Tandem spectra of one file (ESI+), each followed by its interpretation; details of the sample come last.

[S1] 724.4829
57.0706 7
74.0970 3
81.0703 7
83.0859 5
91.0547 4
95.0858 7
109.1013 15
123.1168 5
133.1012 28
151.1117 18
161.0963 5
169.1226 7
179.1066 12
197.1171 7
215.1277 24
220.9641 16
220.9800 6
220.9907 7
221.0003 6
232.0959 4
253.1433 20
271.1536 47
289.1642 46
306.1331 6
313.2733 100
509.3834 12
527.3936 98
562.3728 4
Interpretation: A weak lead: MGDG 27:1;O3, C36H66O13, [M+NH4]+. Confidence 0.87. tR 655 s.
Fragment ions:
- 57.0706 = C4H9+
- 81.0703 = C6H9+
- 83.0859 = C6H11+
- 95.0858 = C7H11+
- 109.1013 = C8H13+
- 123.1168 = C9H15+
- 133.1012 = C10H13+
- 151.1117 = C10H15O+
- 161.0963 = C11H13O+
- 169.1226 = C10H17O2+
- 179.1066 = C11H15O2+
- 197.1171 = C11H17O3+
- 215.1277 = C11H19O4+
- 253.1433 = C14H21O4+
- 271.1536 = C14H23O5+
- 313.2733 = C19H37O3+
- 527.3936 = C30H55O7+

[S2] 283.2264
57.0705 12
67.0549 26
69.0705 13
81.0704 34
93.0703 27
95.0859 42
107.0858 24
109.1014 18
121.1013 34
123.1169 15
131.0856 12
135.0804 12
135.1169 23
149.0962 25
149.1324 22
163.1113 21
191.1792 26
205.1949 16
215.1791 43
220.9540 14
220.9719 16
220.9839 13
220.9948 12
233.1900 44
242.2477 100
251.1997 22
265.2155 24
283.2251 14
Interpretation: Ion formula C17H31O3+; adduct and structure open. Confidence 0.99. tR 658 s.
Fragment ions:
- 57.0705 = C4H9+
- 67.0549 = C5H7+
- 69.0705 = C5H9+
- 81.0704 = C6H9+
- 93.0703 = C7H9+
- 95.0859 = C7H11+
- 107.0858 = C8H11+
- 109.1014 = C8H13+
- 121.1013 = C9H13+
- 123.1169 = C9H15+
- 131.0856 = C10H11+
- 135.0804 = C9H11O+
- 135.1169 = C10H15+
- 149.0962 = C10H13O+
- 149.1324 = C11H17+
- 191.1792 = C14H23+ loss of C3H8O3
- 205.1949 = C15H25+ loss of C2H6O3
- 215.1791 = C16H23+ loss of CH8O3
- 233.1900 = C16H25O+ loss of CH6O2
- 283.2251 = C17H31O3+ precursor

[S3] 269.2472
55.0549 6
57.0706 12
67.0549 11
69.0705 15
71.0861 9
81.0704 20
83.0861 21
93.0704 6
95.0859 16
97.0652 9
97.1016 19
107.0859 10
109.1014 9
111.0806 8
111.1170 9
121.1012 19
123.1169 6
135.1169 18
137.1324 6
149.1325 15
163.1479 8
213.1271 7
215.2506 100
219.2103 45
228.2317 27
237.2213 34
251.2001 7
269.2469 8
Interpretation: Ion formula C17H33O2+; adduct and structure open. Confidence 1.00. tR 659 s.
Fragment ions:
- 55.0549 = C4H7+
- 57.0706 = C4H9+
- 67.0549 = C5H7+
- 69.0705 = C5H9+
- 71.0861 = C5H11+
- 81.0704 = C6H9+
- 83.0861 = C6H11+
- 93.0704 = C7H9+
- 95.0859 = C7H11+
- 97.0652 = C6H9O+
- 97.1016 = C7H13+
- 107.0859 = C8H11+
- 109.1014 = C8H13+
- 111.0806 = C7H11O+
- 111.1170 = C8H15+
- 121.1012 = C9H13+
- 123.1169 = C9H15+
- 135.1169 = C10H15+
- 137.1324 = C10H17+
- 219.2103 = C16H27+ loss of CH6O2
- 237.2213 = C16H29O+ loss of CH4O
- 269.2469 = C17H33O2+ precursor

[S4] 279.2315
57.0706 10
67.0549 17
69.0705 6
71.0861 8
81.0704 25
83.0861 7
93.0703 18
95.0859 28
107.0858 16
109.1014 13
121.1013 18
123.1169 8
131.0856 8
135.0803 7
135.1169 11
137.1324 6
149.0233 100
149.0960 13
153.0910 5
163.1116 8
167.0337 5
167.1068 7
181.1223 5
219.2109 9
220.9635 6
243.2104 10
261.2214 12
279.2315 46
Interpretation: Ion formula C18H31O2+; adduct and structure open. Confidence 1.00. tR 660 s.
Fragment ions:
- 57.0706 = C4H9+
- 67.0549 = C5H7+
- 69.0705 = C5H9+
- 71.0861 = C5H11+
- 81.0704 = C6H9+
- 83.0861 = C6H11+
- 93.0703 = C7H9+
- 95.0859 = C7H11+
- 107.0858 = C8H11+
- 109.1014 = C8H13+
- 121.1013 = C9H13+
- 123.1169 = C9H15+
- 131.0856 = C10H11+
- 135.0803 = C9H11O+
- 135.1169 = C10H15+
- 137.1324 = C10H17+
- 149.0960 = C10H13O+
- 153.0910 = C9H13O2+
- 163.1116 = C11H15O+
- 167.1068 = C10H15O2+
- 181.1223 = C11H17O2+ loss of C7H14
- 219.2109 = C16H27+ loss of C2H4O2
- 243.2104 = C18H27+ loss of 2 H2O
- 261.2214 = C18H29O+ loss of H2O
- 279.2315 = C18H31O2+ precursor

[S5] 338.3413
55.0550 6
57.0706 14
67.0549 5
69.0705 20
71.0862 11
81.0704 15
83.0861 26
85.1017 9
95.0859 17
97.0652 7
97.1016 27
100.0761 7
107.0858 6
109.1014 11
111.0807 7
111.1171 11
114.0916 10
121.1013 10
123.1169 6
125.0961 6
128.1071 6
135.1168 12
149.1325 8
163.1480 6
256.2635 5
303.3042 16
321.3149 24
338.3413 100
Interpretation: Likely formula C22H43NO ([M+H]+, ion C22H44NO+). Confidence 0.95. tR 660 s.
Fragment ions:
- 55.0550 = C4H7+
- 57.0706 = C4H9+
- 67.0549 = C5H7+
- 69.0705 = C5H9+
- 71.0862 = C5H11+
- 81.0704 = C6H9+
- 83.0861 = C6H11+
- 85.1017 = C6H13+
- 95.0859 = C7H11+
- 97.0652 = C6H9O+
- 97.1016 = C7H13+
- 100.0761 = C5H10NO+
- 107.0858 = C8H11+
- 109.1014 = C8H13+
- 111.0807 = C7H11O+
- 111.1171 = C8H15+
- 114.0916 = C6H12NO+
- 121.1013 = C9H13+
- 123.1169 = C9H15+
- 125.0961 = C8H13O+
- 128.1071 = C7H14NO+
- 135.1168 = C10H15+
- 149.1325 = C11H17+
- 163.1480 = C12H19+
- 256.2635 = C16H34NO+ loss of C6H10
- 321.3149 = C22H41O+ loss of NH3
- 338.3413 = C22H44NO+ precursor

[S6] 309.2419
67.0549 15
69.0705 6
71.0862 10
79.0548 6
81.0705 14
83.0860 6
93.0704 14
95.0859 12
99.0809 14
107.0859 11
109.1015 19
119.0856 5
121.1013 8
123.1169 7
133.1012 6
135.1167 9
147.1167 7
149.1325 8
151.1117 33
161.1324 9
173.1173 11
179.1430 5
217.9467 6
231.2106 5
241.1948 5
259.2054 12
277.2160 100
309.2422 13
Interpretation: Likely the lipid FA 18:3;O methyl ester (C19H32O3, [M+H]+). Confidence 0.74. tR 661 s.
Fragment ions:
- 67.0549 = C5H7+
- 69.0705 = C5H9+
- 71.0862 = C5H11+
- 79.0548 = C6H7+
- 81.0705 = C6H9+
- 83.0860 = C6H11+
- 93.0704 = C7H9+
- 95.0859 = C7H11+
- 99.0809 = C6H11O+
- 107.0859 = C8H11+
- 109.1015 = C8H13+
- 119.0856 = C9H11+
- 121.1013 = C9H13+
- 123.1169 = C9H15+
- 133.1012 = C10H13+
- 135.1167 = C10H15+
- 147.1167 = C11H15+
- 149.1325 = C11H17+
- 151.1117 = C10H15O+
- 161.1324 = C12H17+
- 173.1173 = C9H17O3+
- 179.1430 = C12H19O+
- 231.2106 = C17H27+ loss of C2H6O3
- 241.1948 = C18H25+ loss of CH8O3
- 259.2054 = C18H27O+ loss of CH6O2
- 277.2160 = C18H29O2+ loss of CH4O
- 309.2422 = C19H33O3+ precursor

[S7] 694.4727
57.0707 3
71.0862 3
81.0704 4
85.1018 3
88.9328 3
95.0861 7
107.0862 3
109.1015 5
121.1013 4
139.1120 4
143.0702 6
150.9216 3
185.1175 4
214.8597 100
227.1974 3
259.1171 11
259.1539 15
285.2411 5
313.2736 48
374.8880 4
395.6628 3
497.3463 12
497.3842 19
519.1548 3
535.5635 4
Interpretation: No formula scored well. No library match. tR 662 s.

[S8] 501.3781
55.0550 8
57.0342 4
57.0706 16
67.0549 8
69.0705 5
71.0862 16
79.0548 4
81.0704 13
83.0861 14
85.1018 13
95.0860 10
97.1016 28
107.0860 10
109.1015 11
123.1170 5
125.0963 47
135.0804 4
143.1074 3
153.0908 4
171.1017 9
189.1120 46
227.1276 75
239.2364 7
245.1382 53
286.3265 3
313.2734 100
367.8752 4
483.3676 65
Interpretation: Best ion formula, uncertain: C28H53O7+. tR 668 s.
Fragment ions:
- 55.0550 = C4H7+
- 57.0342 = C3H5O+
- 57.0706 = C4H9+
- 67.0549 = C5H7+
- 69.0705 = C5H9+
- 71.0862 = C5H11+
- 79.0548 = C6H7+
- 81.0704 = C6H9+
- 83.0861 = C6H11+
- 85.1018 = C6H13+
- 95.0860 = C7H11+
- 97.1016 = C7H13+
- 107.0860 = C8H11+
- 109.1015 = C8H13+
- 123.1170 = C9H15+
- 125.0963 = C8H13O+
- 153.0908 = C9H13O2+
- 171.1017 = C9H15O3+
- 189.1120 = C9H17O4+
- 227.1276 = C12H19O4+
- 245.1382 = C12H21O5+
- 313.2734 = C19H37O3+
- 483.3676 = C28H51O6+ loss of H2O

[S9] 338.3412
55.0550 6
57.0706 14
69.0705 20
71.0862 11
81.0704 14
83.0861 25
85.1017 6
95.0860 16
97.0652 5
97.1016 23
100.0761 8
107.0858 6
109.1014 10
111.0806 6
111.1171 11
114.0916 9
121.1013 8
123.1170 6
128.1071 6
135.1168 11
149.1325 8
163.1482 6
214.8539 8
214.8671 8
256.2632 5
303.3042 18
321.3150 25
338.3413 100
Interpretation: Likely formula C22H43NO ([M+H]+, ion C22H44NO+). Confidence 0.95. tR 672 s.
Fragment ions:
- 55.0550 = C4H7+
- 57.0706 = C4H9+
- 69.0705 = C5H9+
- 71.0862 = C5H11+
- 81.0704 = C6H9+
- 83.0861 = C6H11+
- 85.1017 = C6H13+
- 95.0860 = C7H11+
- 97.0652 = C6H9O+
- 97.1016 = C7H13+
- 100.0761 = C5H10NO+
- 107.0858 = C8H11+
- 109.1014 = C8H13+
- 111.0806 = C7H11O+
- 111.1171 = C8H15+
- 114.0916 = C6H12NO+
- 121.1013 = C9H13+
- 123.1170 = C9H15+
- 128.1071 = C7H14NO+
- 135.1168 = C10H15+
- 149.1325 = C11H17+
- 163.1482 = C12H19+
- 256.2632 = C16H34NO+ loss of C6H10
- 303.3042 = C22H39+ loss of H2O + NH3
- 321.3150 = C22H41O+ loss of NH3
- 338.3413 = C22H44NO+ precursor

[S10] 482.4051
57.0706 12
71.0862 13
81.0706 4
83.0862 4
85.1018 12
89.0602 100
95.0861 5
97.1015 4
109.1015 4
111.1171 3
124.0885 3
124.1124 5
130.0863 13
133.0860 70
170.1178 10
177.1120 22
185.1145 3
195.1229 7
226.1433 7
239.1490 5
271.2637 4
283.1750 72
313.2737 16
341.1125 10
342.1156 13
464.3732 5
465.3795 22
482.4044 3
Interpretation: Likely formula C25H52O7 ([M+NH4]+, ion C25H56NO7+). Confidence 0.86. tR 673 s.
Fragment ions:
- 57.0706 = C4H9+
- 71.0862 = C5H11+
- 83.0862 = C6H11+
- 85.1018 = C6H13+
- 95.0861 = C7H11+
- 170.1178 = C9H16NO2+
- 195.1229 = C8H19O5+
- 239.1490 = C10H23O6+
- 283.1750 = C12H27O7+
- 465.3795 = C25H53O7+ loss of NH3
- 482.4044 = C25H56NO7+ precursor
Candidates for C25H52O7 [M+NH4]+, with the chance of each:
- CCCCCCCCCCCCCOCCOCCOCCOCCOCCOCCO: 28%
- CCCCCCCCCCCC(C)OCCOCCOCCOCCOCCOCCO (in silico): 6%
- something else: 66%

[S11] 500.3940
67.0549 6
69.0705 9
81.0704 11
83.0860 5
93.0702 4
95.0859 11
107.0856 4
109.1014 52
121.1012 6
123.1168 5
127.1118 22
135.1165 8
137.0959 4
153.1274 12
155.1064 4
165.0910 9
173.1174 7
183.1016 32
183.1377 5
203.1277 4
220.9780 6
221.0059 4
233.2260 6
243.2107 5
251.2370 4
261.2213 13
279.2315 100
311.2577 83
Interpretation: Likely formula C28H50O6 ([M+NH4]+, ion C28H54NO6+). Confidence 0.90. tR 673 s.
Fragment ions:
- 67.0549 = C5H7+
- 69.0705 = C5H9+
- 81.0704 = C6H9+
- 83.0860 = C6H11+
- 93.0702 = C7H9+
- 95.0859 = C7H11+
- 107.0856 = C8H11+
- 109.1014 = C8H13+
- 121.1012 = C9H13+
- 123.1168 = C9H15+
- 127.1118 = C8H15O+
- 135.1165 = C10H15+
- 137.0959 = C9H13O+
- 153.1274 = C10H17O+
- 155.1064 = C9H15O2+
- 165.0910 = C10H13O2+
- 173.1174 = C9H17O3+
- 183.1016 = C10H15O3+
- 183.1377 = C11H19O2+
- 233.2260 = C17H29+
- 243.2107 = C18H27+
- 261.2213 = C18H29O+
- 279.2315 = C18H31O2+
- 311.2577 = C19H35O3+

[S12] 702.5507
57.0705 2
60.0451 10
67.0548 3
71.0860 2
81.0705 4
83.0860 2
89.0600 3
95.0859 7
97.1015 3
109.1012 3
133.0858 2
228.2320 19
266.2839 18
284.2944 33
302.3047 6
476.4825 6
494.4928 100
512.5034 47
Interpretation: Likely formula C39H75NO9 ([M+H]+, ion C39H76NO9+). Likely class: Sphingolipids. Confidence 0.85. tR 675 s.
Fragment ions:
- 60.0451 = C2H6NO+
- 81.0705 = C6H9+
- 95.0859 = C7H11+
- 228.2320 = C14H30NO+
- 266.2839 = C18H36N+
- 476.4825 = C32H62NO+
- 494.4928 = C32H64NO2+
- 512.5034 = C32H66NO3+

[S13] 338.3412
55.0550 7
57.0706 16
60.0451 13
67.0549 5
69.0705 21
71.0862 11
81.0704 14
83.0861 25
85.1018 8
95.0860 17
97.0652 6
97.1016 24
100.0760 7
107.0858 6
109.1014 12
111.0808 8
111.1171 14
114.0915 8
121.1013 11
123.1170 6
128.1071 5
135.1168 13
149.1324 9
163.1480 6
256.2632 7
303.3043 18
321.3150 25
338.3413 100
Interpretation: Likely formula C22H43NO ([M+H]+, ion C22H44NO+). Confidence 0.95. tR 679 s.
Fragment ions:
- 55.0550 = C4H7+
- 57.0706 = C4H9+
- 60.0451 = C2H6NO+
- 67.0549 = C5H7+
- 69.0705 = C5H9+
- 71.0862 = C5H11+
- 81.0704 = C6H9+
- 83.0861 = C6H11+
- 85.1018 = C6H13+
- 95.0860 = C7H11+
- 97.0652 = C6H9O+
- 97.1016 = C7H13+
- 100.0760 = C5H10NO+
- 107.0858 = C8H11+
- 109.1014 = C8H13+
- 111.0808 = C7H11O+
- 111.1171 = C8H15+
- 114.0915 = C6H12NO+
- 121.1013 = C9H13+
- 123.1170 = C9H15+
- 128.1071 = C7H14NO+
- 135.1168 = C10H15+
- 149.1324 = C11H17+
- 163.1480 = C12H19+
- 256.2632 = C16H34NO+ loss of C6H10
- 303.3043 = C22H39+ loss of H2O + NH3
- 321.3150 = C22H41O+ loss of NH3
- 338.3413 = C22H44NO+ precursor

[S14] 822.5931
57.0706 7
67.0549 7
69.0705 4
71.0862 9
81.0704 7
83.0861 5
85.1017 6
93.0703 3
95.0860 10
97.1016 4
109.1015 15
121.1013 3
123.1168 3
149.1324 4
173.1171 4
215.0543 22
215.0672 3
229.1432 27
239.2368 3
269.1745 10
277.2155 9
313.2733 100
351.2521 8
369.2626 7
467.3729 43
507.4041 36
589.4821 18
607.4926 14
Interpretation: Likely formula C43H80O13 ([M+NH4]+, ion C43H84NO13+). Confidence 0.77. tR 682 s.
Fragment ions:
- 57.0706 = C4H9+
- 67.0549 = C5H7+
- 71.0862 = C5H11+
- 81.0704 = C6H9+
- 83.0861 = C6H11+
- 85.1017 = C6H13+
- 95.0860 = C7H11+
- 109.1015 = C8H13+
- 173.1171 = C9H17O3+
- 229.1432 = C12H21O4+
- 269.1745 = C15H25O4+
- 313.2733 = C19H37O3+
- 467.3729 = C28H51O5+

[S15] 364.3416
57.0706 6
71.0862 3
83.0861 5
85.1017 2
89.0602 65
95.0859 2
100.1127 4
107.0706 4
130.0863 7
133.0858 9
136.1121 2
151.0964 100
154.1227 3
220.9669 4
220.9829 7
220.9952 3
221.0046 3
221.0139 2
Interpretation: Tentatively 2-[2-(2-tetradecoxyethoxy)ethoxy]ethanol, CCCCCCCCCCCCCCOCCOCCOCCO or a related isomer (C20H42O4, [M+NH4]+). Confidence 0.57. tR 684 s.
Fragment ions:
- 57.0706 = C4H9+
- 83.0861 = C6H11+
- 151.0964 = C6H15O4+
Candidates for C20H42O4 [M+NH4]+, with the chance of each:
- 2-[2-(2-tetradecoxyethoxy)ethoxy]ethanol, CCCCCCCCCCCCCCOCCOCCOCCO: 57%
- something else: 43%

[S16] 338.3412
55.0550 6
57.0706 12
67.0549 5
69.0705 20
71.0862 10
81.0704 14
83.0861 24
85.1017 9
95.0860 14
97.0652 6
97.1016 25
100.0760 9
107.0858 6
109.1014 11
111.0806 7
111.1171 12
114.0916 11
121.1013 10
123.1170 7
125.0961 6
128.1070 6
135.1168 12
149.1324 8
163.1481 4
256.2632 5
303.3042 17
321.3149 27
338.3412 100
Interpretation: Likely formula C22H43NO ([M+H]+, ion C22H44NO+). Confidence 0.96. tR 685 s.
Fragment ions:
- 55.0550 = C4H7+
- 57.0706 = C4H9+
- 67.0549 = C5H7+
- 69.0705 = C5H9+
- 71.0862 = C5H11+
- 81.0704 = C6H9+
- 83.0861 = C6H11+
- 85.1017 = C6H13+
- 95.0860 = C7H11+
- 97.0652 = C6H9O+
- 97.1016 = C7H13+
- 100.0760 = C5H10NO+
- 107.0858 = C8H11+
- 109.1014 = C8H13+
- 111.0806 = C7H11O+
- 111.1171 = C8H15+
- 114.0916 = C6H12NO+
- 121.1013 = C9H13+
- 123.1170 = C9H15+
- 125.0961 = C8H13O+
- 128.1070 = C7H14NO+
- 135.1168 = C10H15+
- 149.1324 = C11H17+
- 163.1481 = C12H19+
- 256.2632 = C16H34NO+ loss of C6H10
- 321.3149 = C22H41O+ loss of NH3
- 338.3412 = C22H44NO+ precursor

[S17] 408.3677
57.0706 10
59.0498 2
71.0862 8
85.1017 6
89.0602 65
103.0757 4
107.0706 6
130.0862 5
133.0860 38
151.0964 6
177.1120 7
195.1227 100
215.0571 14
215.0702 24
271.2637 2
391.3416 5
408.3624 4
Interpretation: Tentatively 2-[2-[2-(2-tetradecoxyethoxy)ethoxy]ethoxy]ethanol, CCCCCCCCCCCCCCOCCOCCOCCOCCO or a related isomer (C22H46O5, [M+NH4]+). Likely class: Organooxygen compounds. Confidence 0.61. tR 688 s.
Fragment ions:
- 57.0706 = C4H9+
- 71.0862 = C5H11+
- 85.1017 = C6H13+
- 107.0706 = C4H11O3+
- 151.0964 = C6H15O4+
- 195.1227 = C8H19O5+
- 391.3416 = C22H47O5+ loss of NH3
Candidates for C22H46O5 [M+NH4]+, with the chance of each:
- 2-[2-[2-(2-tetradecoxyethoxy)ethoxy]ethoxy]ethanol, CCCCCCCCCCCCCCOCCOCCOCCOCCO: 61%
- something else: 39%

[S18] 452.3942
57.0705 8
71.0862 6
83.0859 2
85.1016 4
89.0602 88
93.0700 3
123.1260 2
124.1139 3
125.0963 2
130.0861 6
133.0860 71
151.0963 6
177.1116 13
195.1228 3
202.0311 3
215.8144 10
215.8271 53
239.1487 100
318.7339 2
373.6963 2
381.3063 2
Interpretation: [M+NH4]+ of C24H50O6; probably CCCCCCCCCCCCCCOCCOCCOCCOCCOCCO or a near isomer. Confidence 0.73. tR 689 s.
Fragment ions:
- 57.0705 = C4H9+
- 71.0862 = C5H11+
- 151.0963 = C6H15O4+
- 239.1487 = C10H23O6+
Candidates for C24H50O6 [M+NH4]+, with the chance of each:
- CCCCCCCCCCCCCCOCCOCCOCCOCCOCCO: 73%
- something else: 27%

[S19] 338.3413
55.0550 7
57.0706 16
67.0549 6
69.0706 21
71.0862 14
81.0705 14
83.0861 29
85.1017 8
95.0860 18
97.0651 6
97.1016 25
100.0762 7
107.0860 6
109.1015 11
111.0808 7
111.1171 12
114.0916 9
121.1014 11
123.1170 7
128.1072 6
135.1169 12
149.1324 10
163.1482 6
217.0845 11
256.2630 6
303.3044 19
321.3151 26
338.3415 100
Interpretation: Likely formula C22H43NO ([M+H]+, ion C22H44NO+). Likely class: Fatty Acyls. Confidence 0.95. tR 691 s.
Fragment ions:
- 55.0550 = C4H7+
- 57.0706 = C4H9+
- 67.0549 = C5H7+
- 69.0706 = C5H9+
- 71.0862 = C5H11+
- 81.0705 = C6H9+
- 83.0861 = C6H11+
- 85.1017 = C6H13+
- 95.0860 = C7H11+
- 97.0651 = C6H9O+
- 97.1016 = C7H13+
- 100.0762 = C5H10NO+
- 107.0860 = C8H11+
- 109.1015 = C8H13+
- 111.0808 = C7H11O+
- 111.1171 = C8H15+
- 114.0916 = C6H12NO+
- 121.1014 = C9H13+
- 123.1170 = C9H15+
- 128.1072 = C7H14NO+
- 135.1169 = C10H15+
- 149.1324 = C11H17+
- 163.1482 = C12H19+
- 303.3044 = C22H39+ loss of H2O + NH3
- 321.3151 = C22H41O+ loss of NH3
- 338.3415 = C22H44NO+ precursor

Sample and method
Study organism: Synechococcus and Environmental
Acquired on: Q-Exactive HF
Preparation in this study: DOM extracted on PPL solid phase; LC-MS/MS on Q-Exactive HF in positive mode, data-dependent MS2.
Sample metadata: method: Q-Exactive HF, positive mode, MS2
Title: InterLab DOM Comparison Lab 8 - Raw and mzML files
